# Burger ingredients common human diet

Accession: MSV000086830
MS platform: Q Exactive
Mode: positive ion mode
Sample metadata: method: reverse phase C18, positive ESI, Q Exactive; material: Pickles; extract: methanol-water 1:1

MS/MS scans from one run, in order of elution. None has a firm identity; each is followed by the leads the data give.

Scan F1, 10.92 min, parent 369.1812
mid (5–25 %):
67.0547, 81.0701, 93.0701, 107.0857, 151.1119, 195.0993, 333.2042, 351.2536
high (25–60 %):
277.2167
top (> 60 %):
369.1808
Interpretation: Ion formula probably C21H25N2O4+. This spectrum alone may not be enough to confirm it.

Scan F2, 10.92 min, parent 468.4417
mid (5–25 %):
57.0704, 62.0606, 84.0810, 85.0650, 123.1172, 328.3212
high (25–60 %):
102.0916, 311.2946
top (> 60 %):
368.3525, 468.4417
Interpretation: [M+H]+ of C29H57NO3; probably CCCCCCCCCCCCCCCCCC(=O)OCCN1C(C)(C)CC(O)CC1(C)C or a near isomer. Confidence 0.72.
Possible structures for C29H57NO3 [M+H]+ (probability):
  CCCCCCCCCCCCCCCCCC(=O)OCCN1C(C)(C)CC(O)CC1(C)C (0.72)
  not listed (0.28)
Fragment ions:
  57.0704 = C4H9+
  62.0606 = C2H8NO+
  84.0810 = C5H10N+
  85.0650 = C5H9O+
  102.0916 = C5H12NO+
  123.1172 = C9H15+
  311.2946 = C20H39O2+
  328.3212 = C20H42NO2+
  368.3525 = C23H46NO2+
  468.4417 = C29H58NO3+ precursor

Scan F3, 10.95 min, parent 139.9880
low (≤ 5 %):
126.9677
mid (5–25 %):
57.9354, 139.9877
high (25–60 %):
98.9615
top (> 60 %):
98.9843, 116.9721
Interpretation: Reads as inorganic or metal-containing ion. Confidence 0.80.
